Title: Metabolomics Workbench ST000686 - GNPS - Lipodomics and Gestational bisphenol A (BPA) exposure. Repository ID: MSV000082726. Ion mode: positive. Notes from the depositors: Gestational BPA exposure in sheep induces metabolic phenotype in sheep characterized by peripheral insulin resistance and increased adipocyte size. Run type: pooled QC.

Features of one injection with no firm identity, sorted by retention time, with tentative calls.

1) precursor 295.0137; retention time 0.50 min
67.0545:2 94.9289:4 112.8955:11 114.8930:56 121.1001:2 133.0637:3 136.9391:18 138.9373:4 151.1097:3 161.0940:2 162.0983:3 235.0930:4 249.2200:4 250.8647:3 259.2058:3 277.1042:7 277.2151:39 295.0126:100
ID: Reads as inorganic or metal-containing ion.

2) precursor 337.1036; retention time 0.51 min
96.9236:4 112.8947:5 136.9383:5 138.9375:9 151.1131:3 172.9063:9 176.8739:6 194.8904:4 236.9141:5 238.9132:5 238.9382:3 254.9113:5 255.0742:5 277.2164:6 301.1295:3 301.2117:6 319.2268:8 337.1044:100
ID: Best ion formula, uncertain: C18H18NaO5+. This ion alone may not settle the call.

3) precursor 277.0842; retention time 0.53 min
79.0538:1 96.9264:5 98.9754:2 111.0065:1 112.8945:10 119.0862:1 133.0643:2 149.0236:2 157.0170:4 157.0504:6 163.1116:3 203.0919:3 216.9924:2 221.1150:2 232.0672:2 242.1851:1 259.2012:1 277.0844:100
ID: Fragments with one fitting formula: 119.0862 C9H11+, 79.0538 C6H7+.

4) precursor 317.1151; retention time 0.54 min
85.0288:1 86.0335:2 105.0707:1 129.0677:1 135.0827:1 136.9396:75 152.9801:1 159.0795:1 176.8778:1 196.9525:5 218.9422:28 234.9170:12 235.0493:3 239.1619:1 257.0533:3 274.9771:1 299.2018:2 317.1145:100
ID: Best ion formula, uncertain: C19H18NaO3+. This ion alone may not settle the call.

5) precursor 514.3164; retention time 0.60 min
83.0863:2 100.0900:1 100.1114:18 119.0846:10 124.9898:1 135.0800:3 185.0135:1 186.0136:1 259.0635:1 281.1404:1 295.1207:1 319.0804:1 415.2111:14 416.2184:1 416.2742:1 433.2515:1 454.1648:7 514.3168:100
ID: Fragments with one fitting formula: 119.0846 C9H11+, 100.1114 C6H14N+, 83.0863 C6H11+.

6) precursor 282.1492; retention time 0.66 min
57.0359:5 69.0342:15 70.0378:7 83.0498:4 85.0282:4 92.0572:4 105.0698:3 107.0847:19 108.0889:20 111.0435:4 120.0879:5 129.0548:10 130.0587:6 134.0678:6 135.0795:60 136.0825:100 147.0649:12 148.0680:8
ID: Fragments with one fitting formula: 107.0847 C8H11+, 69.0342 C4H5O+.

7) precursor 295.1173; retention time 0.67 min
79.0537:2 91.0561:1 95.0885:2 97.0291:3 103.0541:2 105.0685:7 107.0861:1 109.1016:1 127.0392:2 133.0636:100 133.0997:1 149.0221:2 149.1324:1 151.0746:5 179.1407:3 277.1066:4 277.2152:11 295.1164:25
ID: Best ion formula, uncertain: C15H19O6+. A better scan would help confirm this.
Annotated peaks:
- 295.1164 precursor
- 277.1066 C15H17O5+ (H2O lost)
- 151.0746 C9H11O2+
- 133.0636 C9H9O+
- 105.0685 C8H9+

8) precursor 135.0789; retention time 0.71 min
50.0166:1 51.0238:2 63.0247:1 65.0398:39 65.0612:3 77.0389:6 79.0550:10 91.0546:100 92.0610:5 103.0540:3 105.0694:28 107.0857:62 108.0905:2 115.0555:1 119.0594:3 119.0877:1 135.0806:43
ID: Fragments with one fitting formula: 107.0857 C8H11+, 105.0694 C8H9+, 91.0546 C7H7+, 79.0550 C6H7+, 77.0389 C6H5+. Commonly read as 91.0546 (benzyl or tropylium), though other structures fit.

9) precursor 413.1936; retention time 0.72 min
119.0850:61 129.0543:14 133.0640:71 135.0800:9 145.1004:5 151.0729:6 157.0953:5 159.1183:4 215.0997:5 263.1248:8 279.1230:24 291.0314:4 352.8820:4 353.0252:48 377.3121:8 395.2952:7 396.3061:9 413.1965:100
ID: Fragments with one fitting formula: 145.1004 C11H13+, 119.0850 C9H11+.

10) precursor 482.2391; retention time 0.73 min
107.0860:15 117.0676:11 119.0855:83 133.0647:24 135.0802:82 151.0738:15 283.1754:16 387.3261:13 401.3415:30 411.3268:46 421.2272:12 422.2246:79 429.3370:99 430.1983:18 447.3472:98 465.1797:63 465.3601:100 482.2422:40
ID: Best ion formula, uncertain: C24H36NO9+. This spectrum alone may not be enough to confirm it.

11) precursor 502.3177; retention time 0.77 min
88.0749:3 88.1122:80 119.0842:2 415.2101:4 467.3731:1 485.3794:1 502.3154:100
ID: Ranked ion formulas (unconfirmed): C29H44NO6+, score 0.59. Fragments with one fitting formula: 88.1122 C5H14N+.

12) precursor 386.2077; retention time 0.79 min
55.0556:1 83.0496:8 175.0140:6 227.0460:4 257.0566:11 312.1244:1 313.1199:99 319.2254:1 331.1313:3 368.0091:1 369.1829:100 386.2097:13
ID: Best ion formula, uncertain: C19H33NO5P+.
Annotated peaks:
- 386.2097 precursor
- 369.1829 C19H30O5P+ (NH3 lost)
- 313.1199 C15H22O5P+ (C4H11N lost)
- 257.0566 C11H14O5P+
- 175.0140 C6H8O4P+
- 83.0496 C5H7O+

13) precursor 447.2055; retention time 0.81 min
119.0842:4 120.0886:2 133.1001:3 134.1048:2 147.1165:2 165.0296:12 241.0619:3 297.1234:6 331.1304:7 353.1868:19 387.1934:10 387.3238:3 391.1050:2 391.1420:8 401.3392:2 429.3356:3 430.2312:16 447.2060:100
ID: Precursor loses C4H8 to 391.1420. Fragments with one fitting formula: 147.1165 C11H15+.

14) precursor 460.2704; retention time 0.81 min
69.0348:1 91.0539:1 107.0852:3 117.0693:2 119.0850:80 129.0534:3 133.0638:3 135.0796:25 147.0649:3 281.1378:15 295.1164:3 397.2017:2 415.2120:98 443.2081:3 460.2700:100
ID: Best ion formula, uncertain: C26H38NO6+.
Annotated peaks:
- 460.2700 precursor
- 415.2120 C24H31O6+ (C2H7N lost)
- 281.1378 C15H21O5+
- 135.0796 C9H11O+
- 119.0850 C9H11+

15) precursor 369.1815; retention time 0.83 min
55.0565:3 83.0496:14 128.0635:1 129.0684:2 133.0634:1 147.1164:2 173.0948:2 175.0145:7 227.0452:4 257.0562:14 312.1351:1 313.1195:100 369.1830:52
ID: Best ion formula, uncertain: C21H25N2O4+.
Annotated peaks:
- 369.1830 precursor
- 313.1195 C17H17N2O4+ (C4H8 lost)
- 257.0562 C13H9N2O4+
- 227.0452 C12H7N2O3+
- 83.0496 C5H7O+

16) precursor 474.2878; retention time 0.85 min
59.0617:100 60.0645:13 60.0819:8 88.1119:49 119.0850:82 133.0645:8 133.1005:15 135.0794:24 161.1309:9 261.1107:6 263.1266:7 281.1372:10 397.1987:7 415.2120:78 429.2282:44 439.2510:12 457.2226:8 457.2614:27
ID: Precursor loses C2H7N to 429.2282, C3H9N to 415.2120. Fragments with one fitting formula: 133.1005 C10H13+, 119.0850 C9H11+, 88.1119 C5H14N+.

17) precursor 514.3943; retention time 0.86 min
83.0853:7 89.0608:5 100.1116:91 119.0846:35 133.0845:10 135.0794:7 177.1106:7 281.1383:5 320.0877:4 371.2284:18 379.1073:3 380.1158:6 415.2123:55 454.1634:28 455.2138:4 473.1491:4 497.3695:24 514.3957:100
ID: Fragments with one fitting formula: 100.1116 C6H14N+, 83.0853 C6H11+.

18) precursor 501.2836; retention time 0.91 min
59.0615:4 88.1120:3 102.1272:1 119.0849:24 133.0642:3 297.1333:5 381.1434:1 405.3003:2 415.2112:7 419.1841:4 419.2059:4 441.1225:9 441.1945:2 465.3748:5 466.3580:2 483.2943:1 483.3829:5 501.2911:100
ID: Fragments with one fitting formula: 119.0849 C9H11+, 102.1272 C6H16N+, 88.1120 C5H14N+.

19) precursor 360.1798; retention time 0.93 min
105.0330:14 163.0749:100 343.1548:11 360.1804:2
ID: [M+NH4]+ of C20H22O5; a weak lead is Di(propylene glycol) dibenzoate, CC(COCC(C)OC(=O)c1ccccc1)OC(=O)c1ccccc1 or something close to it.
Annotated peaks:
- 360.1804 precursor
- 343.1548 C20H23O5+ (NH3 lost)
- 163.0749 C10H11O2+
- 105.0330 C7H5O+
Structure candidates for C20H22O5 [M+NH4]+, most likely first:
- Di(propylene glycol) dibenzoate, CC(COCC(C)OC(=O)c1ccccc1)OC(=O)c1ccccc1: 0.29
- 2-(2-benzoyloxypropoxy)propyl benzoate, CC(COC(=O)c1ccccc1)OCC(C)OC(=O)c1ccccc1: 0.10
- 2-(1-benzoyloxypropan-2-yloxy)propyl benzoate, CC(COC(=O)c1ccccc1)OC(C)COC(=O)c1ccccc1: 0.08
- 3-(3-benzoyloxypropoxy)propyl benzoate, O=C(OCCCOCCCOC(=O)c1ccccc1)c1ccccc1: 0.07
- something else: 0.46

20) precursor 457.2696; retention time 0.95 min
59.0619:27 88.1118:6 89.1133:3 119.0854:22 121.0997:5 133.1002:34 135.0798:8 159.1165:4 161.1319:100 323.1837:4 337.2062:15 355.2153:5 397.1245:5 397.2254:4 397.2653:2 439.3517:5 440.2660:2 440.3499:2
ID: Fragments with one fitting formula: 161.1319 C12H17+, 119.0854 C9H11+, 88.1118 C5H14N+.

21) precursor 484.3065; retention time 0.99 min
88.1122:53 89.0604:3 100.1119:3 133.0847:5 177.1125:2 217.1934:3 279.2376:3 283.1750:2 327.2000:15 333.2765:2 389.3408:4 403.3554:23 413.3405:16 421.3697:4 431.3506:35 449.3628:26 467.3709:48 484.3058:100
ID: Fragments with one fitting formula: 100.1119 C6H14N+, 89.0604 C4H9O2+, 88.1122 C5H14N+.

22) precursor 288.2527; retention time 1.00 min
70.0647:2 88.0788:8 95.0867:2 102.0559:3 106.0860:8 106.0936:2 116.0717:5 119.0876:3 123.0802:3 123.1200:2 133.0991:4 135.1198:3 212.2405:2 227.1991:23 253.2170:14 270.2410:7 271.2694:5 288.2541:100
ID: Best ion formula, uncertain: C16H34NO3+. A better scan would help confirm this.
Annotated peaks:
- 288.2541 precursor
- 270.2410 C16H32NO2+ (H2O lost)
- 253.2170 C16H29O2+ (H2O + NH3 lost)
- 227.1991 C14H27O2+ (C2H7NO lost)
- 123.0802 C8H11O+
- 106.0860 C4H12NO2+
- 70.0647 C4H8N+
Structure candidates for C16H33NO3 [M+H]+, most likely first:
- Lauryl diethanolamide, CCCCCCCCCCCC(=O)N(CCO)CCO: 0.24
- something else: 0.76

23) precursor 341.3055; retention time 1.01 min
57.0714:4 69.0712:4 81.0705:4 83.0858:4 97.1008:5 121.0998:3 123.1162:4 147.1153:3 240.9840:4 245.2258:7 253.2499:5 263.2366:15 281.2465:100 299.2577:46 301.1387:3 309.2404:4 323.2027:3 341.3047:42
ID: Ion C21H41O3+, likely [M+H]+ of C21H40O3; structure open.
Annotated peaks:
- 341.3047 precursor
- 299.2577 C18H35O3+ (C3H6 lost)
- 281.2465 C18H33O2+ (C3H8O lost)
- 263.2366 C18H31O+ (C3H10O2 lost)
- 245.2258 C18H29+ (C3H12O3 lost)
- 97.1008 C7H13+
- 81.0705 C6H9+

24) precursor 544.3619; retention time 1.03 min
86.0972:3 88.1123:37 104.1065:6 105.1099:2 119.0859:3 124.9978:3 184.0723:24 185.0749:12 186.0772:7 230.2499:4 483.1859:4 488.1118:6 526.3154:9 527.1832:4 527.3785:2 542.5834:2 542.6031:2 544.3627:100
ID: Fragments with one fitting formula: 119.0859 C9H11+, 104.1065 C5H14NO+, 88.1123 C5H14N+, 86.0972 C5H12N+. Commonly read as 104.1065 (choline), though other structures fit.

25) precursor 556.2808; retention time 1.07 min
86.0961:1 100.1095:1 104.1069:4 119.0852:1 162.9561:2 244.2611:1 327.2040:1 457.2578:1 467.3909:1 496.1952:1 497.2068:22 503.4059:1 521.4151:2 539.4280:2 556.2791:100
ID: Precursor loses C3H9N to 497.2068. Fragments with one fitting formula: 104.1069 C5H14NO+. Commonly read as 104.1069 (choline), though other structures fit.
